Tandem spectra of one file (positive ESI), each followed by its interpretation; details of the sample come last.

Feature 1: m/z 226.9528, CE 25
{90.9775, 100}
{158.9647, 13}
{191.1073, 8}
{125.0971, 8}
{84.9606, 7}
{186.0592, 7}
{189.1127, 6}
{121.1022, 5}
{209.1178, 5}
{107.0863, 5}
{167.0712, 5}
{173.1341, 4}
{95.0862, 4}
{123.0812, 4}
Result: No confident formula. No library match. The spectrum may be mixed. Retention time: 22.0 min.

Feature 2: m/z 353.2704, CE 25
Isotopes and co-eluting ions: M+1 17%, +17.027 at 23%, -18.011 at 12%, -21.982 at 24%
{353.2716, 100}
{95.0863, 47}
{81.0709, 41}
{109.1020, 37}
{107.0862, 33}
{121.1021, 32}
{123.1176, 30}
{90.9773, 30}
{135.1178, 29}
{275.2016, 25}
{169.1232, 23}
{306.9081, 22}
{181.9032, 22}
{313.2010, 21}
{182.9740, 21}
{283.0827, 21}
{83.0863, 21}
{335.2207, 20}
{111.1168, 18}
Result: Ion formula probably C21H37O4+. Estimated probability 0.77. Retention time: 22.0 min.
Fragment ions: 353.2716 = precursor; 169.1232 = C10H17O2+; 135.1178 = C10H15+; 123.1176 = C9H15+; 121.1021 = C9H13+; 111.1168 = C8H15+; 109.1020 = C8H13+; 107.0862 = C8H11+; 95.0863 = C7H11+; 83.0863 = C6H11+; 81.0709 = C6H9+

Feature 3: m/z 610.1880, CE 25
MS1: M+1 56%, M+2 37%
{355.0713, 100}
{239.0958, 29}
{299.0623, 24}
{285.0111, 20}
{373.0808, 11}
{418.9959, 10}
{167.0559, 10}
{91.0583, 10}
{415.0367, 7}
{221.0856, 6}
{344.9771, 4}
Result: Reads as siloxane background ion. Estimated probability 0.95. Retention time: 22.0 min.

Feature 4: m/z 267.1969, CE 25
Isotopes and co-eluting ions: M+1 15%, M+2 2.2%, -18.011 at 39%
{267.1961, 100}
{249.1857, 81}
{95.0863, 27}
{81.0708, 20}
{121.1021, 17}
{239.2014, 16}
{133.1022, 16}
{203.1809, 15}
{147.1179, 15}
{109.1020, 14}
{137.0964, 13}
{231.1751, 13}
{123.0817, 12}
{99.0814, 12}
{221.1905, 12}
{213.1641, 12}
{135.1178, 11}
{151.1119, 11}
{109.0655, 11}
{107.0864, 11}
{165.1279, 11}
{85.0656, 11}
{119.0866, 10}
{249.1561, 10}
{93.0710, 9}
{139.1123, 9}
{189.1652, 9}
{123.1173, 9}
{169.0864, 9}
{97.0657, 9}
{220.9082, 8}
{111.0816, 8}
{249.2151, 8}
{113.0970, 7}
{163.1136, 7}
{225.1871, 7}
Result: Neutral losses: CH2O2 + H2O to 203.1809. Low-mass fragments fit 163.1136 C11H15O+, 147.1179 C11H15+, 135.1178 C10H15+, 133.1022 C10H13+, 123.1173 C9H15+, 123.0817 C8H11O+, 121.1021 C9H13+, 119.0866 C9H11+, 113.0970 C7H13O+, 111.0816 C7H11O+, 109.1020 C8H13+, 109.0655 C7H9O+, 107.0864 C8H11+, 99.0814 C6H11O+, 97.0657 C6H9O+, 95.0863 C7H11+, 93.0710 C7H9+, 85.0656 C5H9O+, 81.0708 C6H9+. No confident formula. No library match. Retention time: 22.0 min.

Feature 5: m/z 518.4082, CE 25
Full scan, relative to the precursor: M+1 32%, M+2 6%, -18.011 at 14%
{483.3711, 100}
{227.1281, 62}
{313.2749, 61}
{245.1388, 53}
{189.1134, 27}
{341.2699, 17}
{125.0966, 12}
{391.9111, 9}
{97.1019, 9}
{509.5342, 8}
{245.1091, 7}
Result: Ion formula probably C28H56NO7+. Retention time: 22.0 min.

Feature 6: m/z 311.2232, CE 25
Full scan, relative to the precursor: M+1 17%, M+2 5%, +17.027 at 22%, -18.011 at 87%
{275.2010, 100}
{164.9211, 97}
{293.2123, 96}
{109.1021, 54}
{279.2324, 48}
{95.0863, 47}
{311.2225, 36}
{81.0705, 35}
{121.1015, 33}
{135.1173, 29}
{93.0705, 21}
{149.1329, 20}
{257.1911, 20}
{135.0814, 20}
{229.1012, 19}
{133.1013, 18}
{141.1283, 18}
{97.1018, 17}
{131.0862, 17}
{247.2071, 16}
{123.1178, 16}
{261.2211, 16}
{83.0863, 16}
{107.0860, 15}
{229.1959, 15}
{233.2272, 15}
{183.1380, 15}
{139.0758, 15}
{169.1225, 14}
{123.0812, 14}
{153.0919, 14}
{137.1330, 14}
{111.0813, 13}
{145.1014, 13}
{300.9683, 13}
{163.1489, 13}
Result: The ion is C18H31O4+. Retention time: 22.0 min.

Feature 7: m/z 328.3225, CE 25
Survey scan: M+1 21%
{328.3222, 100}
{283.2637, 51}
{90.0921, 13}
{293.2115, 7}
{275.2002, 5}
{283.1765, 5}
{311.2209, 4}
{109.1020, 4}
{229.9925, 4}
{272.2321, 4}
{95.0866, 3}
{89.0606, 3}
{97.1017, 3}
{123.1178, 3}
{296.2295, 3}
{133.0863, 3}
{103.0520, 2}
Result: Ion formula probably C20H42NO2+. This spectrum alone may not be enough to confirm it. Retention time: 22.0 min.

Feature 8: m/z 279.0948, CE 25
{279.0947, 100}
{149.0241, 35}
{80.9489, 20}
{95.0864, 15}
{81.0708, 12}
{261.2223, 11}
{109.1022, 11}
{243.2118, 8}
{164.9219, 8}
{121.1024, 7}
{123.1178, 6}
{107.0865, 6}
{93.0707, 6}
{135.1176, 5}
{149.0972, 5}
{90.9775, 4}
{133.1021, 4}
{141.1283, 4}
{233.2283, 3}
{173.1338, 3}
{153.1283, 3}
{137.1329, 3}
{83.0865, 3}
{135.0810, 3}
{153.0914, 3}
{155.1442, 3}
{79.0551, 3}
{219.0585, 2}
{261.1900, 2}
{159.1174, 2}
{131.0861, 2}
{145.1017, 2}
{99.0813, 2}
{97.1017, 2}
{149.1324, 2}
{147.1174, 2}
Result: Ion formula probably C18H16OP+. This spectrum alone may not be enough to confirm it. The spectrum may be mixed. Retention time: 22.0 min.

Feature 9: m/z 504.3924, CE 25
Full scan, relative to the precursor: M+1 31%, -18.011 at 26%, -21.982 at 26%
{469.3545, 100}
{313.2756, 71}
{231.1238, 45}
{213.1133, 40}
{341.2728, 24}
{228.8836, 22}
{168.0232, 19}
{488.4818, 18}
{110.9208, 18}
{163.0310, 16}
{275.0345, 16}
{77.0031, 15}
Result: The ion is C27H54NO7+. Retention time: 22.0 min.

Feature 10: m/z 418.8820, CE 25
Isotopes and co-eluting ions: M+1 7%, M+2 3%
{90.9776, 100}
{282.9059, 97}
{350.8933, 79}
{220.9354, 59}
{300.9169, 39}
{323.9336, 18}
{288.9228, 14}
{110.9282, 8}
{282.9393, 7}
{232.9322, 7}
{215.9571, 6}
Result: Reads as inorganic or metal-containing ion. Estimated probability 0.80. Retention time: 22.0 min.

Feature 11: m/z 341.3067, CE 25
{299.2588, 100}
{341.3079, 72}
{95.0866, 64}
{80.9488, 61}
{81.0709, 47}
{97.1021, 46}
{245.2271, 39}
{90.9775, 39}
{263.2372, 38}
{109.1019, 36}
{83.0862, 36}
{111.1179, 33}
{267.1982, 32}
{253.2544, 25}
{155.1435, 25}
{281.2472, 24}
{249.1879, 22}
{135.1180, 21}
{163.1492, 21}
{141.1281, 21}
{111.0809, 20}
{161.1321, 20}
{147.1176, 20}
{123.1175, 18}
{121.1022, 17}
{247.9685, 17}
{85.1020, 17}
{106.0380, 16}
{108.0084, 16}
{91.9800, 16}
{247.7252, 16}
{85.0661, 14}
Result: Ion C21H41O3+, likely [M+H]+ of C21H40O3; structure open. Estimated probability 0.81. The spectrum may be mixed. Retention time: 22.0 min.
Fragment ions: 341.3079 = precursor; 253.2544 = C17H33O+; 163.1492 = C12H19+; 155.1435 = C10H19O+; 147.1176 = C11H15+; 141.1281 = C9H17O+; 135.1180 = C10H15+; 123.1175 = C9H15+; 121.1022 = C9H13+; 111.1179 = C8H15+; 111.0809 = C7H11O+; 109.1019 = C8H13+; 97.1021 = C7H13+; 95.0866 = C7H11+; 85.1020 = C6H13+; 85.0661 = C5H9O+; 83.0862 = C6H11+; 81.0709 = C6H9+

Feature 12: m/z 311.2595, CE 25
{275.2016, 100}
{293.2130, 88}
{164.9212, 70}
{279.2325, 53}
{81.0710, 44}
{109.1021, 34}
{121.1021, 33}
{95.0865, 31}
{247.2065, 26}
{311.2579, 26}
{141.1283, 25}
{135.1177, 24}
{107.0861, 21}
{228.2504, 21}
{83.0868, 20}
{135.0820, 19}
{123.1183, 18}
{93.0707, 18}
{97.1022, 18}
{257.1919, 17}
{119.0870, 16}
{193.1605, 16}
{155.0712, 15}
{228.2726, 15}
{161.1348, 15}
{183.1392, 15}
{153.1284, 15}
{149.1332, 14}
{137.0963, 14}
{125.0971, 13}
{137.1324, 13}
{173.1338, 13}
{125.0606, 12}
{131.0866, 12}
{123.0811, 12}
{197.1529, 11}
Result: Ion formula probably C19H35O3+. This spectrum alone may not be enough to confirm it. Estimated probability 0.74. The spectrum may be mixed. Retention time: 22.0 min.
Fragment ions: 311.2579 = precursor; 193.1605 = C13H21O+; 183.1392 = C11H19O2+; 161.1348 = C12H17+; 155.0712 = C8H11O3+; 153.1284 = C10H17O+; 149.1332 = C11H17+; 141.1283 = C9H17O+; 137.0963 = C9H13O+; 135.1177 = C10H15+; 135.0820 = C9H11O+; 131.0866 = C10H11+; 125.0971 = C8H13O+; 125.0606 = C7H9O2+; 123.1183 = C9H15+; 123.0811 = C8H11O+; 121.1021 = C9H13+; 119.0870 = C9H11+; 109.1021 = C8H13+; 107.0861 = C8H11+; 97.1022 = C7H13+; 95.0865 = C7H11+; 93.0707 = C7H9+; 83.0868 = C6H11+; 81.0710 = C6H9+

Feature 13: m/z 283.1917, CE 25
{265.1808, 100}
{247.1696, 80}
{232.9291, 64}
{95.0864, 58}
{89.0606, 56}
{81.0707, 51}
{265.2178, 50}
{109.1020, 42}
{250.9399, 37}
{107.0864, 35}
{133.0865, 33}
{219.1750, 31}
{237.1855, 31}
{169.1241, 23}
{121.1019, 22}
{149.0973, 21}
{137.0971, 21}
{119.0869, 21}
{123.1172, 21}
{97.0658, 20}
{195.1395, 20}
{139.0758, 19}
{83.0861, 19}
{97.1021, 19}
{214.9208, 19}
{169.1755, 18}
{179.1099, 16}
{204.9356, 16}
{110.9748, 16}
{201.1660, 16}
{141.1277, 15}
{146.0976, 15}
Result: The ion is C16H27O4+. Estimated probability 0.99. The spectrum may be mixed. Retention time: 22.0 min.
Fragment ions: 201.1660 = C15H21+; 195.1395 = C12H19O2+; 169.1241 = C10H17O2+; 149.0973 = C10H13O+; 141.1277 = C9H17O+; 139.0758 = C8H11O2+; 137.0971 = C9H13O+; 123.1172 = C9H15+; 121.1019 = C9H13+; 119.0869 = C9H11+; 109.1020 = C8H13+; 107.0864 = C8H11+; 97.1021 = C7H13+; 97.0658 = C6H9O+; 95.0864 = C7H11+; 83.0861 = C6H11+; 81.0707 = C6H9+

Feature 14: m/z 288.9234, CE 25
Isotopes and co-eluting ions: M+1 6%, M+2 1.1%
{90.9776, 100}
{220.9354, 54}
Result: Reads as inorganic or metal-containing ion. Estimated probability 0.65. Retention time: 22.0 min.

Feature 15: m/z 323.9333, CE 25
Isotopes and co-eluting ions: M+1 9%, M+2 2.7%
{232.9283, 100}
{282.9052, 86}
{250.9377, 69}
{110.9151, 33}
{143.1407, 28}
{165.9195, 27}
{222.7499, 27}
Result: Reads as inorganic or metal-containing ion. Estimated probability 0.80. Retention time: 22.0 min.

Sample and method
Species: Mus musculus
MS platform: Thermo Q Exactive Plus Orbitrap
Study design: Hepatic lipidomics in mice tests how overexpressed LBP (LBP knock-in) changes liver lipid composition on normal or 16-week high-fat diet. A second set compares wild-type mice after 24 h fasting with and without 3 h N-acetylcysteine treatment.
Genotype: LBP overexpression knock-in (LBP KI/KI)
Material: liver
Treatment: normal diet
Method: positive mode, reversed phase C18
Time: 16 weeks
Study: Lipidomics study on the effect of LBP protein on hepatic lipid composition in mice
